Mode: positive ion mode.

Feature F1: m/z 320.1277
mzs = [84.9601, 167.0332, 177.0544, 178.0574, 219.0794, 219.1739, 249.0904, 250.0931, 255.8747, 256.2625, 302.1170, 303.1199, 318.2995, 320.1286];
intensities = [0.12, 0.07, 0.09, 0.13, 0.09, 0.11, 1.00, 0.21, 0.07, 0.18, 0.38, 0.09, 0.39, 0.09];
ann = ["", "", "C10H9O3+", "", "", "", "C17H13O2+ (loss of C3H5NO)", "", "", "", "C20H16NO2+ (loss of H2O)", "", "", "C20H18NO3+ precursor"]
Ion formula probably C20H18NO3+. Eluted at 2395 s.

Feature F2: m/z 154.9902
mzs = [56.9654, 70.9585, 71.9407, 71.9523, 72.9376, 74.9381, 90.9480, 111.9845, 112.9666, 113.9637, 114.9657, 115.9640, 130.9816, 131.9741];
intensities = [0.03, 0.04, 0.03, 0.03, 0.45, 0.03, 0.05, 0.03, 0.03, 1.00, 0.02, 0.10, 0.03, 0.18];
Reads as inorganic or metal-containing ion. Eluted at 2394 s.

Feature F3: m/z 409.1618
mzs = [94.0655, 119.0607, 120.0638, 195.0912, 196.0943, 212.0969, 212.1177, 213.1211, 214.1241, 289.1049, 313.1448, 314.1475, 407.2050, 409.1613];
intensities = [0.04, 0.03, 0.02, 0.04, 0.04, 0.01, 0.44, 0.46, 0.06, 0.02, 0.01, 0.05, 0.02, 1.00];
Low-mass fragments fit 119.0607 C7H7N2+, 94.0655 C6H8N+. Formula: undetermined. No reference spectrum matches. Eluted at 2402 s.

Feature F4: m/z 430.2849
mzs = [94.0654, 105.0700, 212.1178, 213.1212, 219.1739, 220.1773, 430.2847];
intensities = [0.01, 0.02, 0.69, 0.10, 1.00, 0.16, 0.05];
ann = ["", "", "C13H14N3+", "", "C15H23O+", "", "C28H36N3O+ precursor"]
Ion formula probably C28H36N3O+. Eluted at 2383 s.
Possible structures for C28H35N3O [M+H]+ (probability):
  CC(C)(C)c1cc(CNC(=Nc2ccccc2)Nc2ccccc2)cc(C(C)(C)C)c1O (in silico): 0.13
  not listed: 0.87

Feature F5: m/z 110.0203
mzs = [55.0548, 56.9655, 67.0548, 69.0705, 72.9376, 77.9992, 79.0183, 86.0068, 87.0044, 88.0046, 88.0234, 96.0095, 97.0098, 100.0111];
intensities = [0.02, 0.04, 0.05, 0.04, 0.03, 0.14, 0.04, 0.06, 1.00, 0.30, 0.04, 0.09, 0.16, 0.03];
Likely magnesium adduct ion: MgC2H4N3O+. Eluted at 2386 s.

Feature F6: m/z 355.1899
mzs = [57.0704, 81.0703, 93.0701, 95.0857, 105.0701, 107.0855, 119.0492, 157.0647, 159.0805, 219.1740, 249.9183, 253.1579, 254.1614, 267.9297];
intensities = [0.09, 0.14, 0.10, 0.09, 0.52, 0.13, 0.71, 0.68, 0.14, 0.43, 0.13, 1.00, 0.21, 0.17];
ann = ["C4H9+", "C6H9+", "C7H9+", "C7H11+", "C8H9+", "C8H11+", "C8H7O+", "C11H9O+", "C11H11O+", "C15H23O+", "", "", "", ""]
Ion C22H27O4+, likely [M+H]+ of C22H26O4; structure open. Eluted at 2396 s.
Possible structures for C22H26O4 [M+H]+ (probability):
  CC(=O)Oc1ccc2c(c1)C=CC1C2CCC2(C)C(OC(C)=O)CCC12 (in silico): 0.11
  not listed: 0.89

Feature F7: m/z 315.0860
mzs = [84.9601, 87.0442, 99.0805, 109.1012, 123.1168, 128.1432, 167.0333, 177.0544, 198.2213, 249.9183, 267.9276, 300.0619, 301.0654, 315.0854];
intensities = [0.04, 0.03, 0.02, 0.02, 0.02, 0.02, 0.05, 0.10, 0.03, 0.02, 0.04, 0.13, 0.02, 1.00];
Ion C17H15O6+, likely [M+H]+ of C17H14O6; structure open. Eluted at 2398 s.

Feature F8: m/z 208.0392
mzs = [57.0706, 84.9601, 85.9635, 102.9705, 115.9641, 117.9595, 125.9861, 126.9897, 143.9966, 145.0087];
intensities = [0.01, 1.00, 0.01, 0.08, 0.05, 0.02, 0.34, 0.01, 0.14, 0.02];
Reads as inorganic or metal-containing ion. Eluted at 2394 s.

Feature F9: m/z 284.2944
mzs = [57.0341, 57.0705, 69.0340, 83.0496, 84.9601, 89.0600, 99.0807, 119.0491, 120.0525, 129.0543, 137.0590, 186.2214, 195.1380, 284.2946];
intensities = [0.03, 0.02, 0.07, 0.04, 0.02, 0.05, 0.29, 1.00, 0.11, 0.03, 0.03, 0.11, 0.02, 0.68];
Ion C18H38NO+, likely [M+H]+ of C18H37NO; structure open. Eluted at 2402 s.

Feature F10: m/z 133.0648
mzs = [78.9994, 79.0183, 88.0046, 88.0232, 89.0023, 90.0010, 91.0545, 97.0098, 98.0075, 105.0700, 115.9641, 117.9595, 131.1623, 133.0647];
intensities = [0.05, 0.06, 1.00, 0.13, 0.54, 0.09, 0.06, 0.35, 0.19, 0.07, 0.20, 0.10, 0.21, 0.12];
Ion formula probably C9H9O+. The call may need more than this one scan. Much of the strong signal is not assigned to this ion. Eluted at 2389 s.

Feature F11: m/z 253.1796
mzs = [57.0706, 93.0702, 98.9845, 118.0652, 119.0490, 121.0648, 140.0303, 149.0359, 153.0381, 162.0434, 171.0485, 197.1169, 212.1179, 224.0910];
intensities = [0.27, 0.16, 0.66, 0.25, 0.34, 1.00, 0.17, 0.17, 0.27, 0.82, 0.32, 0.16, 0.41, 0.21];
Ion C15H25O3+, likely [M+H]+ of C15H24O3; structure open. Much of the strong signal is not assigned to this ion. Eluted at 2391 s.

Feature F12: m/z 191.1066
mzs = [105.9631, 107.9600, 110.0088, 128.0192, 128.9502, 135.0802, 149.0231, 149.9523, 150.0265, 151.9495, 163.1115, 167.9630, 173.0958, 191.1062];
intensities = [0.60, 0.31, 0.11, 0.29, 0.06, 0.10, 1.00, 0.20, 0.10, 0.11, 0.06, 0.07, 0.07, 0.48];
Ion formula probably C12H15O2+. The call may need more than this one scan. Much of the strong signal is not assigned to this ion. Eluted at 2397 s.

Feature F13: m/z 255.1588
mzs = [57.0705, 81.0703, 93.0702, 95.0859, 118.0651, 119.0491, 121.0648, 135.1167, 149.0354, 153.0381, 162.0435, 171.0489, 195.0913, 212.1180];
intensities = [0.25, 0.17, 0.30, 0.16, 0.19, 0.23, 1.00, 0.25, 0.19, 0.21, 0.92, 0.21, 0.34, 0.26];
ann = ["C4H9+", "C6H9+", "C7H9+", "C7H11+", "", "C8H7O+", "C8H9O+", "C10H15+", "", "", "", "", "", ""]
Ion C14H23O4+, likely [M+H]+ of C14H22O4; structure open. Eluted at 2402 s.

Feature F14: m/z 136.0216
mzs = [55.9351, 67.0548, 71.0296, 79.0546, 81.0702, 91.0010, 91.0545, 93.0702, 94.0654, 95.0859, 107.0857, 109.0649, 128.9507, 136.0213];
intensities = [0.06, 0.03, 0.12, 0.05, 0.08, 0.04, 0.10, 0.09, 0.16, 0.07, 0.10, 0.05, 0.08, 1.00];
Ion formula probably C7H6NS+. The call may need more than this one scan. Eluted at 2403 s.

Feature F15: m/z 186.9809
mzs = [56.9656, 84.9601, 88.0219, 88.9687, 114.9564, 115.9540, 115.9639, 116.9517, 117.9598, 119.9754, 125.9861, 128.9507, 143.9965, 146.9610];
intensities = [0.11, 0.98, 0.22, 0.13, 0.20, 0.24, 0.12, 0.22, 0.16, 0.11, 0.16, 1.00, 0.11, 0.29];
Formula: undetermined. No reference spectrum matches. Eluted at 2400 s.

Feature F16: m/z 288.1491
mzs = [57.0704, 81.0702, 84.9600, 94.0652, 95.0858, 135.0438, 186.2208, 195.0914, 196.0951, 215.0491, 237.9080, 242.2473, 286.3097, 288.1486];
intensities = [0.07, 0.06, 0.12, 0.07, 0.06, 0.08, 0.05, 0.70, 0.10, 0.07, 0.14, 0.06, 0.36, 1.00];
ann = ["C4H9+", "C6H9+", "", "C6H8N+", "C7H11+", "", "", "C13H11N2+ (loss of C6H7N)", "", "", "", "", "", "C19H18N3+ precursor"]
Tentatively C.I. Basic Red 9, N=C1C=CC(=C(c2ccc(N)cc2)c2ccc(N)cc2)C=C1 or a related isomer (C19H17N3, [M+H]+). Eluted at 2393 s.
Possible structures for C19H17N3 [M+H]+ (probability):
  C.I. Basic Red 9, N=C1C=CC(=C(c2ccc(N)cc2)c2ccc(N)cc2)C=C1: 0.18
  N=C1C=CC(=C(c2cccc(N)c2)c2cccc(N)c2)C=C1: 0.09
  not listed: 0.73

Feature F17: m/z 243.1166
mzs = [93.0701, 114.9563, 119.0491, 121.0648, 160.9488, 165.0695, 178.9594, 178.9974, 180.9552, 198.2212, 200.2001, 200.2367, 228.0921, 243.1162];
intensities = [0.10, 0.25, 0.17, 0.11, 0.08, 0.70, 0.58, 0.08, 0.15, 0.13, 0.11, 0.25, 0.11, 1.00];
Ion formula probably C19H15+. The call may need more than this one scan. Eluted at 2404 s.

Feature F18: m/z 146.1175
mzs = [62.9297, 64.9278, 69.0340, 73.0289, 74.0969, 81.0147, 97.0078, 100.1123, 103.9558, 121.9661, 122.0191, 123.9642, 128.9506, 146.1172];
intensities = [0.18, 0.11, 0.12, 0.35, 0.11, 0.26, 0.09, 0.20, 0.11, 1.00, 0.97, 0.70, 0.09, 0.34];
Ion formula probably C7H16NO2+. Much of the strong signal is not assigned to this ion. Eluted at 2402 s.

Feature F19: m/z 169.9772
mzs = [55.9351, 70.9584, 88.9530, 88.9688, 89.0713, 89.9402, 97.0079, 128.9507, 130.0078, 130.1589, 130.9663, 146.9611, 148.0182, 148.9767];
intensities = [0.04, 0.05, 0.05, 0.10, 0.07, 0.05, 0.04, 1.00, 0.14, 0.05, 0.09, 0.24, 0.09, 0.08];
Reads as inorganic or metal-containing ion. Eluted at 2389 s.

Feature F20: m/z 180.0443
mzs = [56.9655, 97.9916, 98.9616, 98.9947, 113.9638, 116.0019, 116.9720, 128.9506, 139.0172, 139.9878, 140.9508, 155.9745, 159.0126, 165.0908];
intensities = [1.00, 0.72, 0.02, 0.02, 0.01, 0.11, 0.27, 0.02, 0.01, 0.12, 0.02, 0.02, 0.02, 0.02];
Likely calcium adduct ion: CaC6H10N3O+. Eluted at 2383 s.

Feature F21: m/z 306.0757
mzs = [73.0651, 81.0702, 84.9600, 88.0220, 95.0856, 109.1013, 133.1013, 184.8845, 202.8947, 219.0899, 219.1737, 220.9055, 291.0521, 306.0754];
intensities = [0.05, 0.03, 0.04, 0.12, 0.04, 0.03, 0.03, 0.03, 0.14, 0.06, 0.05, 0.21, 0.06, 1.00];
Low-mass fragments fit 109.1013 C8H13+, 95.0856 C7H11+, 81.0702 C6H9+, 73.0651 C4H9O+. Formula: undetermined. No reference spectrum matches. Eluted at 2396 s.

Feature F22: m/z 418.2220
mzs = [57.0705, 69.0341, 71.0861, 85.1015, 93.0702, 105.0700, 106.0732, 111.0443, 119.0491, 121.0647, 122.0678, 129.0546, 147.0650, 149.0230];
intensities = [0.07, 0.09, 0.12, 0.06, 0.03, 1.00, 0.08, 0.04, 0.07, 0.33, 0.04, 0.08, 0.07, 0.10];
ann = ["C4H9+", "C4H5O+", "C5H11+", "C6H13+", "", "C8H9+", "", "C6H7O2+", "C8H7O+", "C8H9O+", "", "C6H9O3+", "C6H11O4+", "C8H5O3+"]
Ion formula probably C23H32NO6+. Eluted at 2393 s.

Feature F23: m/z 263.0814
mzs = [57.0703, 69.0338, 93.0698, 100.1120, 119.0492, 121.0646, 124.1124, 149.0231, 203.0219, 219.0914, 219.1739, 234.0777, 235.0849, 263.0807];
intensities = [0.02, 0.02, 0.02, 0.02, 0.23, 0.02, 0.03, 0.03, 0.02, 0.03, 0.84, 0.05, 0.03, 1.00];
Ion formula probably C16H11N2O2+. The call may need more than this one scan. Eluted at 2384 s.

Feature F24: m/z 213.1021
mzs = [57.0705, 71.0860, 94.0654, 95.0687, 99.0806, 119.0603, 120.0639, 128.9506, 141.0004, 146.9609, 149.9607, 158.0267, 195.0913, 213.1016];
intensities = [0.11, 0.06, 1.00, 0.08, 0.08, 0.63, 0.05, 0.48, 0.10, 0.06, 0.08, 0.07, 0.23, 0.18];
ann = ["", "", "C6H8N+ from *Nc1ccccc1", "", "", "C7H7N2+ (loss of C6H6O)", "", "", "", "", "", "", "C13H11N2+ (loss of H2O)", "C13H13N2O+ precursor"]
Likely 1,3-Diphenylurea, O=C(Nc1ccccc1)Nc1ccccc1 (C13H12N2O, [M+H]+). Eluted at 2403 s.
Possible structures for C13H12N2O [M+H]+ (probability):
  1,3-Diphenylurea, O=C(Nc1ccccc1)Nc1ccccc1: 0.73
  not listed: 0.27

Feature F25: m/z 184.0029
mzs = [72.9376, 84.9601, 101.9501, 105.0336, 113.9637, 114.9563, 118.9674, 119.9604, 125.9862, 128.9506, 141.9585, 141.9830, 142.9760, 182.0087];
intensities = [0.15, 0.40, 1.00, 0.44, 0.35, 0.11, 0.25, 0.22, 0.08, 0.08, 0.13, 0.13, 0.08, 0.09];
Reads as inorganic or metal-containing ion. Eluted at 2404 s.

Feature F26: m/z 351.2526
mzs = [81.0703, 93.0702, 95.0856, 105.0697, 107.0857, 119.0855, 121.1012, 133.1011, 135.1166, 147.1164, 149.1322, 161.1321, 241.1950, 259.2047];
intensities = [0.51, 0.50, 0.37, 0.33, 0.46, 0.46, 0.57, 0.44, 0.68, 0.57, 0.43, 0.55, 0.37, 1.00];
ann = ["C6H9+", "C7H9+", "C7H11+", "C8H9+", "C8H11+", "C9H11+", "C9H13+", "C10H13+", "C10H15+", "C11H15+", "C11H17+", "C12H17+", "C18H25+", ""]
Ion C21H35O4+, likely [M+H]+ of C21H34O4; structure open. Eluted at 2388 s.

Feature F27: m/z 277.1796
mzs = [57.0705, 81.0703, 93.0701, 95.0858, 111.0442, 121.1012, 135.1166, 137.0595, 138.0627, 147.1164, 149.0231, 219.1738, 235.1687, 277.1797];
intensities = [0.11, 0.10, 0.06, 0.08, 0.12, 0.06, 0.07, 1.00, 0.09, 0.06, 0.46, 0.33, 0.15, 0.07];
ann = ["C4H9+", "C6H9+", "C7H9+", "C7H11+", "C6H7O2+", "C9H13+", "C10H15+", "C8H9O2+", "", "C11H15+", "C8H5O3+", "C15H23O+ (loss of C2H2O2)", "C15H23O2+ (loss of C2H2O)", "C17H25O3+ precursor"]
Ion C17H25O3+, likely [M+H]+ of C17H24O3; structure open. Eluted at 2392 s.

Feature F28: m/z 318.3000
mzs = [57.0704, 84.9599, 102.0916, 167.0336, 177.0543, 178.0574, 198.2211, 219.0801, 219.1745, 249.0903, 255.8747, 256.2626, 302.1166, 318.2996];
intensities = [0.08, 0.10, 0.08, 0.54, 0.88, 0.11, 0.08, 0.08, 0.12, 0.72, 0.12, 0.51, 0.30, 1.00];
Ion formula probably C18H40NO3+. Much of the strong signal is not assigned to this ion. Eluted at 2399 s.

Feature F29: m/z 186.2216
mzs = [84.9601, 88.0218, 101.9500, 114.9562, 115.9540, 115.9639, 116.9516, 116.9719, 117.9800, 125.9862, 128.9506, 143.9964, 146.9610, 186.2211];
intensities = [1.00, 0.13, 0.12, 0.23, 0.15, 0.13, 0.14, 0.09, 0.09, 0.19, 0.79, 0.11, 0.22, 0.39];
Reads as inorganic or metal-containing ion. Eluted at 2398 s.

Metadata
Source: Nelumbo nucifera
Instrument: Q Exactive
Study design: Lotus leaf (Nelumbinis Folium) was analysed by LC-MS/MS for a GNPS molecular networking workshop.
Material: leaf
Method: Q Exactive
Title: Workshop molecular network
Accession: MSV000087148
